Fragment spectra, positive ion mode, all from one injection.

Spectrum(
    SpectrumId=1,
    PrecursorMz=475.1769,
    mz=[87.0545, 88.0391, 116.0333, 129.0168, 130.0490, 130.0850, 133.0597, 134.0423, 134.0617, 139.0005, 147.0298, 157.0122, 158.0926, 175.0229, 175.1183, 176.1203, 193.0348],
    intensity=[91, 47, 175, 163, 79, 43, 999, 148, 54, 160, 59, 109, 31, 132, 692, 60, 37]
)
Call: By mass alone: 116.0333 C4H6NO3+, 87.0545 C3H7N2O+. Eluted at 0.3 min.

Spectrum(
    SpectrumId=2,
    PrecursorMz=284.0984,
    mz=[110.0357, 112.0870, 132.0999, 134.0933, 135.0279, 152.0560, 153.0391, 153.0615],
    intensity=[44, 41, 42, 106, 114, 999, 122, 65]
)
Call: Tentatively Guanosine, Nc1nc2c(ncn2C2OC(CO)C(O)C2O)c(=O)[nH]1 or a related isomer (C10H13N5O5, [M+H]+). (p = 0.61). Eluted at 0.4 min.
Assigned peaks: 153.0391 = C5H5N4O2+ | 152.0560 = C5H6N5O+ | 135.0279 = C4H7O5+ | 112.0870 = C5H10N3+
Chance of each structure for C10H13N5O5 [M+H]+: Guanosine, Nc1nc2c(ncn2C2OC(CO)C(O)C2O)c(=O)[nH]1 (13%) | Crotonoside, Nc1nc(O)nc2c1ncn2C1OC(CO)C(O)C1O (5%) | something else (82%)

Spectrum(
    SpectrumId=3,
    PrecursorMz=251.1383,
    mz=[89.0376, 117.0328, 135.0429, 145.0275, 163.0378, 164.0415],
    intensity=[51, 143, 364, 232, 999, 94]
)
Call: Likely Caffeoyl putrescin, NCCCCNC(=O)C=Cc1ccc(O)c(O)c1 (C13H18N2O3, [M+H]+). (p = 0.88). Eluted at 0.8 min.
Assigned peaks: 163.0378 = C9H7O3+ caffeoyl acylium | 135.0429 = C8H7O2+ (piece *C=Cc1ccc(O)c(O)c1) | 117.0328 = C8H5O+ | 89.0376 = C7H5+
Chance of each structure for C13H18N2O3 [M+H]+: Caffeoyl putrescin, NCCCCNC(=O)C=Cc1ccc(O)c(O)c1 (88%) | something else (12%)

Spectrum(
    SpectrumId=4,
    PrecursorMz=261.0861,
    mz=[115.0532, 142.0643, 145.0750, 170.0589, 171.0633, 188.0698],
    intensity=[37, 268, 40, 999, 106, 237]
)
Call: Tentatively O=C(O)C1Cc2c([nH]c3ccccc23)C(C(=O)O)N1 (C13H12N2O4, [M+H]+). (p = 0.59). Eluted at 1.8 min.
Assigned peaks: 188.0698 = C11H10NO2+ | 170.0589 = C11H8NO+ | 142.0643 = C10H8N+
Chance of each structure for C13H12N2O4 [M+H]+: O=C(O)C1Cc2c([nH]c3ccccc23)C(C(=O)O)N1 (59%) | something else (41%)

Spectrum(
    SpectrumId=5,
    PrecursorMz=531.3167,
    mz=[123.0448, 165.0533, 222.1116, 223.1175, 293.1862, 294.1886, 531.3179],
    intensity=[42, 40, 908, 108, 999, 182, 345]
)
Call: Likely Kukoamine A, O=C(CCc1ccc(O)c(O)c1)NCCCNCCCCNCCCNC(=O)CCc1ccc(O)c(O)c1 (C28H42N4O6, [M+H]+). Likely class: Phenols. (p = 0.82). Eluted at 1.8 min.
Assigned peaks: 531.3179 = precursor | 222.1116 = C12H16NO3+ (piece *CCCNC(=O)CCc1ccc(O)c(O)c1) | 165.0533 = C9H9O3+ (piece *C(=O)CCc1ccc(O)c(O)c1) | 123.0448 = C7H7O2+ (piece *Cc1ccc(O)c(O)c1)
Chance of each structure for C28H42N4O6 [M+H]+: Kukoamine A, O=C(CCc1ccc(O)c(O)c1)NCCCNCCCCNCCCNC(=O)CCc1ccc(O)c(O)c1 (82%) | Kukoamine B, NCCCN(CCCCNCCCNC(=O)CCc1ccc(O)c(O)c1)C(=O)CCc1ccc(O)c(O)c1 (14%) | something else (4%)

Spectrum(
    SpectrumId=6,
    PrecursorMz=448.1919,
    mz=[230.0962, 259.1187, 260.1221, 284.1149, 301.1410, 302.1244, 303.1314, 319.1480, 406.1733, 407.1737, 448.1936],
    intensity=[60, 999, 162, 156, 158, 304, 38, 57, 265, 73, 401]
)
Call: Tentatively NC1=NC2NCC(CNc3ccc(C(=O)NC(CCC(=O)O)C(=O)O)cc3)NC2C(=O)N1 (C19H25N7O6, [M+H]+). Likely class: Carboxylic acids and derivatives. (p = 0.58). Eluted at 2.0 min.
Assigned peaks: 448.1936 = precursor | 406.1733 = C18H24N5O6+ | 302.1244 = C14H16N5O3+ | 284.1149 = C14H14N5O2+
Chance of each structure for C19H25N7O6 [M+H]+: NC1=NC2NCC(CNc3ccc(C(=O)NC(CCC(=O)O)C(=O)O)cc3)NC2C(=O)N1 (58%) | something else (42%)

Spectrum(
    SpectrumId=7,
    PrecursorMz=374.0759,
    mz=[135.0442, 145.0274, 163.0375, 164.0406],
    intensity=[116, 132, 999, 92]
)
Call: No confident match or formula. Eluted at 2.1 min.

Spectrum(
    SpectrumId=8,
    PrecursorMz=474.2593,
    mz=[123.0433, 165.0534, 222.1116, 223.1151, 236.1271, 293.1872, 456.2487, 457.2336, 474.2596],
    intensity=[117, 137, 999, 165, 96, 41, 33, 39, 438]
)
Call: Likely Di-dihydrocaffeoyl spermidine, O=C(CCc1ccc(O)c(O)c1)NCCCCNCCCNC(=O)CCc1ccc(O)c(O)c1 (C25H35N3O6, [M+H]+). Likely class: Phenols. (p = 0.80). Eluted at 2.7 min.
Assigned peaks: 474.2596 = precursor | 236.1271 = C13H18NO3+ (piece *CCCCNC(=O)CCc1ccc(O)c(O)c1) | 222.1116 = C12H16NO3+ (piece *CCCNC(=O)CCc1ccc(O)c(O)c1) | 165.0534 = C9H9O3+ (piece *C(=O)CCc1ccc(O)c(O)c1) | 123.0433 = C7H7O2+ (piece *Cc1ccc(O)c(O)c1)
Chance of each structure for C25H35N3O6 [M+H]+: Di-dihydrocaffeoyl spermidine, O=C(CCc1ccc(O)c(O)c1)NCCCCNCCCNC(=O)CCc1ccc(O)c(O)c1 (80%) | NCCCCN(CCCNC(=O)CCc1ccc(O)c(O)c1)C(=O)CCc1ccc(O)c(O)c1 (6%) | NCCCNCCCCN(C(=O)CCc1ccc(O)c(O)c1)C(=O)CCc1ccc(O)c(O)c1 (3%) | NCCCN(CCCCNC(=O)CCc1ccc(O)c(O)c1)C(=O)CCc1ccc(O)c(O)c1 (3%) | something else (8%)

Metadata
Sample origin: Solanum tuberosum
Mass spectrometer: maXis
Preparation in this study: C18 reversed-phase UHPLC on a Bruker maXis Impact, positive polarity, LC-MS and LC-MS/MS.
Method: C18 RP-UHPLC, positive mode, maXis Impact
Project: Food potato 2018
